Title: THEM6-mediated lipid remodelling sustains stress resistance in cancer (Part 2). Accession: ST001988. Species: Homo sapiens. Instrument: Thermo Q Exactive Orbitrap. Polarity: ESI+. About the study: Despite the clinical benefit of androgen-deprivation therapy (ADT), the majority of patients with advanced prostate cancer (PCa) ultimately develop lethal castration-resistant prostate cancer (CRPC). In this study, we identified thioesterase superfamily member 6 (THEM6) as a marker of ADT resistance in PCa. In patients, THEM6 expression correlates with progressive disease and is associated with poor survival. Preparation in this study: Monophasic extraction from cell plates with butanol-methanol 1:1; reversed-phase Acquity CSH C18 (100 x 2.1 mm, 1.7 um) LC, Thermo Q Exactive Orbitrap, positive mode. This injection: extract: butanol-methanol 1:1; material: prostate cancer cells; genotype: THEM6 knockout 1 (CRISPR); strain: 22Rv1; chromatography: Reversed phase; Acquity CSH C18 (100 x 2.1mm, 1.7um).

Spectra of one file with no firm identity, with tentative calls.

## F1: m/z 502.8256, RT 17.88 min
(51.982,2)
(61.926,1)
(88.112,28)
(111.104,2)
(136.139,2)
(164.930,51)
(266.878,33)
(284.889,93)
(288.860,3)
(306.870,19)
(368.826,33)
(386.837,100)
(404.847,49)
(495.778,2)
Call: Reads as inorganic or metal-containing ion.

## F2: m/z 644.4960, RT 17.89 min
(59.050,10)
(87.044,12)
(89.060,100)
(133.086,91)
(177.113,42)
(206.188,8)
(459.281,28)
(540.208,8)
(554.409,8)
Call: Ion C32H70NO11+, likely [M+NH4]+ of C32H66O11; structure open. Class: Organooxygen compounds.
Assigned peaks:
- 459.281: C20H43O11+
- 177.113: C8H17O4+
- 133.086: C6H13O3+
- 89.060: C4H9O2+
- 87.044: C4H7O2+
- 59.050: C3H7O+
Ranked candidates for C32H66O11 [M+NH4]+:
- CCCCCCCCCCCCOCCOCCOCCOCCOCCOCCOCCOCCOCCOCCO 37%
- CC(C)CC(C)CC(CC(C)C)OCCOCCOCCOCCOCCOCCOCCOCCOCCOCCO 6%
- CCCCCCCCCCC(C)OCCOCCOCCOCCOCCOCCOCCOCCOCCOCCO (in silico) 4%
- none of these 53%

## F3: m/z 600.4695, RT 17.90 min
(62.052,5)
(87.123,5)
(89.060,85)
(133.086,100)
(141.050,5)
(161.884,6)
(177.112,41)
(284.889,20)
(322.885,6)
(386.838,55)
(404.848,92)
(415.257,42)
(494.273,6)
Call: Likely Polidocanol, CCCCCCCCCCCCOCCOCCOCCOCCOCCOCCOCCOCCOCCO or a close isomer (C30H62O10, [M+NH4]+).
Assigned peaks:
- 177.112: C8H17O4+
- 133.086: C6H13O3+
- 89.060: C4H9O2+
Ranked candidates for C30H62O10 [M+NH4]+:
- Polidocanol, CCCCCCCCCCCCOCCOCCOCCOCCOCCOCCOCCOCCOCCO 88%
- none of these 12%

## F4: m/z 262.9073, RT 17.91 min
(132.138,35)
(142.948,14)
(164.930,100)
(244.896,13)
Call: Reads as inorganic or metal-containing ion.

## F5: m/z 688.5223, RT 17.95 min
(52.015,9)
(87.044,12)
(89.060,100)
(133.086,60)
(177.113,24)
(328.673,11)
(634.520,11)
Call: Ion C34H74NO12+, likely [M+NH4]+ of C34H70O12; structure open. Class: Organooxygen compounds.
Assigned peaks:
- 177.113: C8H17O4+
- 133.086: C6H13O3+
- 89.060: C4H9O2+
- 87.044: C4H7O2+
Ranked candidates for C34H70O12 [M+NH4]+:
- CCCCCCCCCCCCOCCOCCOCCOCCOCCOCCOCCOCCOCCOCCOCCO 36%
- CCCCCCCCCCC(C)OCCOCCOCCOCCOCCOCCOCCOCCOCCOCCOCCO (in silico) 4%
- none of these 60%

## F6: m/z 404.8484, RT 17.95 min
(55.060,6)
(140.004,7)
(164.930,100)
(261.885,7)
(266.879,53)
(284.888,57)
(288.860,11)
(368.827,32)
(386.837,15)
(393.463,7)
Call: Reads as inorganic or metal-containing ion.

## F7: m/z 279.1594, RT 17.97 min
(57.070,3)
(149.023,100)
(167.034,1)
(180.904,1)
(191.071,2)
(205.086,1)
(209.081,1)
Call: [M+H]+ of C16H22O4; a weak lead is Dibutyl phthalate, CCCCOC(=O)c1ccccc1C(=O)OCCCC or something close to it.
Assigned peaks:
- 149.023: C8H5O3+
Ranked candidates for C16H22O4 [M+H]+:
- Dibutyl phthalate, CCCCOC(=O)c1ccccc1C(=O)OCCCC 67%
- Diisobutyl phthalate, CC(C)COC(=O)c1ccccc1C(=O)OCC(C)C 9%
- none of these 24%

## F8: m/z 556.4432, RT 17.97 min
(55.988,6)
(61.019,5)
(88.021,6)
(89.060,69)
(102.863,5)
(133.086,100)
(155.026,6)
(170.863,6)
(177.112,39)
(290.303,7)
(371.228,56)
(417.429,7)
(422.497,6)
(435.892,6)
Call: Likely Octaethylene glycol monododecyl ether, CCCCCCCCCCCCOCCOCCOCCOCCOCCOCCOCCOCCO or a close isomer (C28H58O9, [M+NH4]+).
Assigned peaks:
- 371.228: C16H35O9+
- 177.112: C8H17O4+
- 133.086: C6H13O3+
- 89.060: C4H9O2+
Ranked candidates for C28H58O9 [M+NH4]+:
- Octaethylene glycol monododecyl ether, CCCCCCCCCCCCOCCOCCOCCOCCOCCOCCOCCOCCO 74%
- none of these 26%

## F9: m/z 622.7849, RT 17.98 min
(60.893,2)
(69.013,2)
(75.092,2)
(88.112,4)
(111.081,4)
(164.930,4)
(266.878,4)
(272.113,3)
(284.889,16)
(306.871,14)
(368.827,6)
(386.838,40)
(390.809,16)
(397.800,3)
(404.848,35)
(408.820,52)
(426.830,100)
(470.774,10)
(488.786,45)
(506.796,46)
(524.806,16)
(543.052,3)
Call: Reads as inorganic or metal-containing ion.

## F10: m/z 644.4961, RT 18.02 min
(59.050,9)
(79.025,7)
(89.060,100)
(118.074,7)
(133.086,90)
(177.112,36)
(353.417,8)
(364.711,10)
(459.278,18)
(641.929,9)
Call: Ion C32H70NO11+, likely [M+NH4]+ of C32H66O11; structure open.
Assigned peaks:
- 177.112: C8H17O4+
- 133.086: C6H13O3+
- 89.060: C4H9O2+
- 59.050: C3H7O+
Ranked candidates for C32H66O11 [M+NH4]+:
- CCCCCCCCCCCCOCCOCCOCCOCCOCCOCCOCCOCCOCCOCCO 37%
- CC(C)CC(C)CC(CC(C)C)OCCOCCOCCOCCOCCOCCOCCOCCOCCOCCO 6%
- CCCCCCCCCCC(C)OCCOCCOCCOCCOCCOCCOCCOCCOCCOCCO (in silico) 4%
- none of these 53%

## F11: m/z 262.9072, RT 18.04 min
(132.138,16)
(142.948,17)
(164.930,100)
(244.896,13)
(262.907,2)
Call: Reads as inorganic or metal-containing ion.

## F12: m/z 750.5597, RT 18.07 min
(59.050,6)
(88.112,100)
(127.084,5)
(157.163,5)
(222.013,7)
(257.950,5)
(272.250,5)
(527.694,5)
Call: Low-mass fragments fit 88.112 C5H14N+, 59.050 C3H7O+.

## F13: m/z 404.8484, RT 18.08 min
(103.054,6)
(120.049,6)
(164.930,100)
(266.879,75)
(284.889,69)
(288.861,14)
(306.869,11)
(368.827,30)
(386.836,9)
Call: Reads as inorganic or metal-containing ion.

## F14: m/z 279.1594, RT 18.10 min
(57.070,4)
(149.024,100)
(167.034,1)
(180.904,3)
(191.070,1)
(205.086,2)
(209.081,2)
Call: [M+H]+ of C16H22O4; a weak lead is Dibutyl phthalate, CCCCOC(=O)c1ccccc1C(=O)OCCCC or something close to it. Class: Benzene and substituted derivatives.
Assigned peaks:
- 149.024: C8H5O3+
- 57.070: C4H9+
Ranked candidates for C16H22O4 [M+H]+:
- Dibutyl phthalate, CCCCOC(=O)c1ccccc1C(=O)OCCCC 67%
- Diisobutyl phthalate, CC(C)COC(=O)c1ccccc1C(=O)OCC(C)C 9%
- none of these 24%

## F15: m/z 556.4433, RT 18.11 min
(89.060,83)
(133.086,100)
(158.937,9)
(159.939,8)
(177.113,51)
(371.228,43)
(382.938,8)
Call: Likely Octaethylene glycol monododecyl ether, CCCCCCCCCCCCOCCOCCOCCOCCOCCOCCOCCOCCO or a close isomer (C28H58O9, [M+NH4]+).
Assigned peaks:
- 371.228: C16H35O9+
- 177.113: C8H17O4+
- 133.086: C6H13O3+
- 89.060: C4H9O2+
Ranked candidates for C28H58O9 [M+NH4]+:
- Octaethylene glycol monododecyl ether, CCCCCCCCCCCCOCCOCCOCCOCCOCCOCCOCCOCCO 75%
- none of these 25%

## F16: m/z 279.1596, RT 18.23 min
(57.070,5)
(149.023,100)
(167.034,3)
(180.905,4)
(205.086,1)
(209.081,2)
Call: Tentatively MEHP, CCCCC(CC)COC(=O)c1ccccc1C(=O)O (C16H22O4, [M+H]+).
Assigned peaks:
- 149.023: C8H5O3+
- 57.070: C4H9+
Ranked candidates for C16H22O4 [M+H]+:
- MEHP, CCCCC(CC)COC(=O)c1ccccc1C(=O)O 65%
- Octyl hydrogen phthalate, CCCCCCCCOC(=O)c1ccccc1C(=O)O 4%
- none of these 31%

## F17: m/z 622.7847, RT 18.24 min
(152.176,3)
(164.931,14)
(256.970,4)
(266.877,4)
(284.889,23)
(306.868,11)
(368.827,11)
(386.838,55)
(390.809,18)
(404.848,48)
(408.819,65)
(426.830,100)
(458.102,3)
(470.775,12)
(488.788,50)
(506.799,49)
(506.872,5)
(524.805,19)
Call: Reads as inorganic or metal-containing ion.

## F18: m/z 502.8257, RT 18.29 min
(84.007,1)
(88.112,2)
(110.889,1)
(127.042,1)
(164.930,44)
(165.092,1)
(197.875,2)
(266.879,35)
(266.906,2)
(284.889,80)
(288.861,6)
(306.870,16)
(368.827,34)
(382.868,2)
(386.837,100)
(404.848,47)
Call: Reads as inorganic or metal-containing ion.

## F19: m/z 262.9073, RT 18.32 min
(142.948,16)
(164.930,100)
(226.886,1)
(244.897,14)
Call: Reads as inorganic or metal-containing ion.

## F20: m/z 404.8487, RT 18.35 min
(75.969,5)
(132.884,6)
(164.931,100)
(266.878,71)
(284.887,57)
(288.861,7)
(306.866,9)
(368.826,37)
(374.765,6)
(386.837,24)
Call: Reads as inorganic or metal-containing ion.

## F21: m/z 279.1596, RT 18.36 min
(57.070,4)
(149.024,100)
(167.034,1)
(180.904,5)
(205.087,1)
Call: Ion C16H23O4+, likely [M+H]+ of C16H22O4; structure open.
Assigned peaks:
- 149.024: C8H5O3+
- 57.070: C4H9+
Ranked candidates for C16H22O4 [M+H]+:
- Dibutyl phthalate, CCCCOC(=O)c1ccccc1C(=O)OCCCC 47%
- Octyl hydrogen phthalate, CCCCCCCCOC(=O)c1ccccc1C(=O)O 11%
- Diisobutyl phthalate, CC(C)COC(=O)c1ccccc1C(=O)OCC(C)C 6%
- Butyl isobutyl phthalate, CCCCOC(=O)c1ccccc1C(=O)OCC(C)C 5%
- none of these 31%

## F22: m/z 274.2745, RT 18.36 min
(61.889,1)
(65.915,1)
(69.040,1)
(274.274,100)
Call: Composition C16H36NO2+; not identified further.
